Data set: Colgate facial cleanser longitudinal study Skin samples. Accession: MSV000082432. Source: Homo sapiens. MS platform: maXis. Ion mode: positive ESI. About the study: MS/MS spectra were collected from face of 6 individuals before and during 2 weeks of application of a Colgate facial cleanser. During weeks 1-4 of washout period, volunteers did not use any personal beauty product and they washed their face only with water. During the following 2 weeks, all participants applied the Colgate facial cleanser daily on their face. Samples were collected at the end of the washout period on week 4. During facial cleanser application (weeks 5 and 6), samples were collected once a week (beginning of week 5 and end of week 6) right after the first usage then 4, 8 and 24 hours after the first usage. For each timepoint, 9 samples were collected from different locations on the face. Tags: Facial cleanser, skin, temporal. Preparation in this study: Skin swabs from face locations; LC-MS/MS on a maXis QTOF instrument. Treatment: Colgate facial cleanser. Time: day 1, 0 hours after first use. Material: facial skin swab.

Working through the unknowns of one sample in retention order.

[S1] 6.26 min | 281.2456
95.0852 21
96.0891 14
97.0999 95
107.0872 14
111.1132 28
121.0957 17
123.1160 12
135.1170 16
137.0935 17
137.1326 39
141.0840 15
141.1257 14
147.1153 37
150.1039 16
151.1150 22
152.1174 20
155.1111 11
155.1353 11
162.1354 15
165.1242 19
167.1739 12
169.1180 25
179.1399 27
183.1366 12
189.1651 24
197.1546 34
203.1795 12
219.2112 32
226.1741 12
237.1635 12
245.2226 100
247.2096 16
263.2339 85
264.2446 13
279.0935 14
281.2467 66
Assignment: The ion is C18H33O2+.

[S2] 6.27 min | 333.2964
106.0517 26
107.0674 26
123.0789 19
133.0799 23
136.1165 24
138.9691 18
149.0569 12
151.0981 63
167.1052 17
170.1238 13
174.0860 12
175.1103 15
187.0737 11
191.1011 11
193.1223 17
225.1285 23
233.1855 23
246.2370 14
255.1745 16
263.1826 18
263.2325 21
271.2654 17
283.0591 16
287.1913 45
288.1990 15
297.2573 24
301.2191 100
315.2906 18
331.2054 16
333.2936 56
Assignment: Ion formula probably C19H41O4+. This scan alone may not settle the call. Some main peaks are unassigned, so the spectrum may be mixed.

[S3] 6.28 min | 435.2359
103.0337 4
121.0938 6
125.0620 5
127.1413 4
133.0834 12
153.0896 3
157.0816 4
161.1373 3
171.1134 3
177.1073 3
177.1577 5
200.1330 5
227.1843 4 C14H27S+
235.1450 3
257.1976 5
259.2094 3
265.2107 4
275.0905 3
275.2038 5 C15H31O2S+
283.1664 6
290.1626 3
295.2294 4
308.2146 3
331.1961 3
332.1964 6
355.2788 100 C19H40NaO4+ (loss of SO3)
356.2853 11
357.2932 3
360.2439 4
372.2147 3
397.3042 4
409.1938 4
412.1538 4
418.3050 3
433.3577 4
435.2409 11 precursor
Assignment: Tentatively 2-[2-(2-tridecoxyethoxy)ethoxy]ethyl hydrogen sulfate, CCCCCCCCCCCCCOCCOCCOCCOS(=O)(=O)O or a related isomer (C19H40O7S, [M+Na]+).
Possible structures for C19H40O7S [M+Na]+ (probability): 2-[2-(2-tridecoxyethoxy)ethoxy]ethyl hydrogen sulfate, CCCCCCCCCCCCCOCCOCCOCCOS(=O)(=O)O: 68%; none of these: 32%

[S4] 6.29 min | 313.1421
91.0546 100 C7H7+
99.0391 11
105.0433 9
111.0784 5
111.1177 8 C8H15+
115.1139 8
139.0822 9
149.0235 53 C8H5O3+
149.0600 19 C9H9O2+
149.1236 4
169.1066 6
170.1264 5
175.0962 5 C8H15O4+
177.1224 7
190.0544 6
197.1389 5
205.0883 15
206.0884 9
207.0930 6
209.1290 3
211.1687 6
235.1942 5
267.1953 6
270.2429 6
271.2664 10
273.0201 5
279.2188 5
280.1946 6
295.2194 6
297.2337 7
299.2250 6
311.2102 5
311.2660 4
Assignment: Tentatively Benzyl butyl phthalate, CCCCOC(=O)c1ccccc1C(=O)OCc1ccccc1 or a related isomer (C19H20O4, [M+H]+). Class: Benzene and substituted derivatives.
Possible structures for C19H20O4 [M+H]+ (probability): Benzyl butyl phthalate, CCCCOC(=O)c1ccccc1C(=O)OCc1ccccc1: 61%; none of these: 39%

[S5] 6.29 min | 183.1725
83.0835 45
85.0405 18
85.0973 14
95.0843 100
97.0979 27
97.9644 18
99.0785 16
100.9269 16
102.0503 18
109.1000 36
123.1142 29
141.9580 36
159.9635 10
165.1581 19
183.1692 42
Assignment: The ion is C12H23O+. This scan alone may not settle the call.

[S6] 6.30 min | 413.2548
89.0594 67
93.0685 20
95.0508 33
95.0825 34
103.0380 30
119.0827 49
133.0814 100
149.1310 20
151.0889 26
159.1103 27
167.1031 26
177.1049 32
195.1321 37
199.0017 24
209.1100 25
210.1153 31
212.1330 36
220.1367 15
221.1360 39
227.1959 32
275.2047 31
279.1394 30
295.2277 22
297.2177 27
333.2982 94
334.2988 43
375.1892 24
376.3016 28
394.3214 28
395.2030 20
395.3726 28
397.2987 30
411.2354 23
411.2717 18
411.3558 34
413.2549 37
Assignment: The ion is C19H41O7S+. This scan alone may not settle the call. Some main peaks are unassigned, so the spectrum may be mixed.

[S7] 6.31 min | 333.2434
89.0667 4
95.0826 3
111.1086 3
119.0803 3
121.1063 3
136.1151 3
147.1123 4
149.0621 3
151.0930 3
161.1341 5
167.1468 3
169.0483 4
181.1547 3
227.1429 3
231.1626 4
235.2036 3
247.1342 3
254.2218 2
255.2500 3
263.2413 3
267.1879 2
269.1152 4
273.1788 2
273.2215 4
275.2477 2
277.2066 2
283.2073 3
301.0768 4
301.2188 100 C17H33O2S+ (loss of CH4O)
302.2223 21
303.2145 8
308.2113 3
315.1879 3
329.0639 2
331.2213 5
333.2468 49 precursor
Assignment: Likely formula C18H36O3S ([M+H]+, ion C18H37O3S+). This scan alone may not settle the call.

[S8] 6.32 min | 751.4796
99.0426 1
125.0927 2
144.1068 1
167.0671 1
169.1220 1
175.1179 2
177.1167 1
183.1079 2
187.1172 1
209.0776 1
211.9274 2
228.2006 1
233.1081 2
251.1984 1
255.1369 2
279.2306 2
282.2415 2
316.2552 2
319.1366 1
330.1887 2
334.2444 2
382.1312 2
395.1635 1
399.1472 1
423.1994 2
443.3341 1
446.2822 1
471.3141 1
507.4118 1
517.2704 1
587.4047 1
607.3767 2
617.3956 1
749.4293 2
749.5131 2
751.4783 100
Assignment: The ion is C36H72NaO14+. Another ion of the same compound would help confirm this.
